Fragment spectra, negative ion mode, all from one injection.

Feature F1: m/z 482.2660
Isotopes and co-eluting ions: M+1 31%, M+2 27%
74.0232 327 C2H4NO2-
171.2232 35
192.9359 40
244.9536 39
446.2892 999 C26H40NO5-
Call: Tentative composition C26H41ClNO5-. This scan alone may not settle the call. tR 3.8 min. CE 30.
Structure candidates for C26H41NO5 [M+Cl]-, most likely first: 7-oxo-glycolithocholate, CC(CCC(=O)NCC(=O)O)C1CCC2C3C(=O)CC4CC(O)CCC4(C)C3CCC12C 0.19 | other 0.81

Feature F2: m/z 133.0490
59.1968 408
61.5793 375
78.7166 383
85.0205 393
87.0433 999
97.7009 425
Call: Tentative composition C5H9O4-. This scan alone may not settle the call. The spectrum may be mixed. tR 3.7 min. CE 30.

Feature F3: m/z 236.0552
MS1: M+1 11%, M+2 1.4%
96.0439 29
114.0970 27
180.1580 25
192.0650 999 C10H10NO3-
231.0545 24
236.0549 463 C11H10NO5- (precursor)
Call: Likely formula C11H11NO5 ([M-H]-, ion C11H10NO5-). tR 3.9 min. CE 30.

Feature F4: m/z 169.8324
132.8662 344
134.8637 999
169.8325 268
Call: Likely inorganic or metal-containing ion. This scan alone may not settle the call. tR 4.1 min. CE 30.

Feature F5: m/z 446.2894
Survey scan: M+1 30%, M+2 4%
74.0231 496 C2H4NO2-
197.5610 26
402.2993 31 C25H40NO3-
446.2892 999 C26H40NO5- (precursor)
Call: Tentative composition C26H40NO5-. tR 4.0 min. CE 30.
Structure candidates for C26H41NO5 [M-H]-, most likely first: 7-oxo-glycolithocholate, CC(CCC(=O)NCC(=O)O)C1CCC2C3C(=O)CC4CC(O)CCC4(C)C3CCC12C 0.21 | CC(CCC(=O)NCC(=O)O)C1CCC2C3CCC4CC(=O)CCC4(C)C3CC(O)C12C (in silico) 0.04 | other 0.75

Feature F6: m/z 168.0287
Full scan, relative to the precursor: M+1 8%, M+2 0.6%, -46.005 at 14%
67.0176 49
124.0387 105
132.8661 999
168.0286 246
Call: Composition C7H6NO4-; not identified further. Some main peaks are unassigned, so the spectrum may be mixed. tR 4.0 min. CE 30.

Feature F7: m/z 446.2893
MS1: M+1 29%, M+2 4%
74.0231 410 C2H4NO2-
402.2993 27 C25H40NO3-
446.2892 999 C26H40NO5- (precursor)
Call: Tentative composition C26H40NO5-. tR 3.9 min. CE 30.
Structure candidates for C26H41NO5 [M-H]-, most likely first: 7-oxo-glycolithocholate, CC(CCC(=O)NCC(=O)O)C1CCC2C3C(=O)CC4CC(O)CCC4(C)C3CCC12C 0.21 | CC(CCC(=O)NCC(=O)O)C1CCC2C3CCC4CC(=O)CCC4(C)C3CC(O)C12C (in silico) 0.04 | other 0.75

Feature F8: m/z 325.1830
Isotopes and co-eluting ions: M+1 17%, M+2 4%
50.0143 9
158.7991 10
183.0106 42 C8H7O3S-
243.1164 9 C16H19S-
325.1828 999 C18H29O3S- (precursor)
Call: Tentative composition C18H29O3S-. tR 4.0 min. CE 30.
Structure candidates for C18H30O3S [M-H]-, most likely first: Dodecylbenzenesulfonic acid, CCCCCCCCCCCCc1ccc(S(=O)(=O)O)cc1 0.30 | other 0.70

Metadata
MS platform: Thermo Q Exactive Plus Orbitrap
Run type: pooled QC
Method: HILIC, negative mode
This injection: material: Jejunum
Data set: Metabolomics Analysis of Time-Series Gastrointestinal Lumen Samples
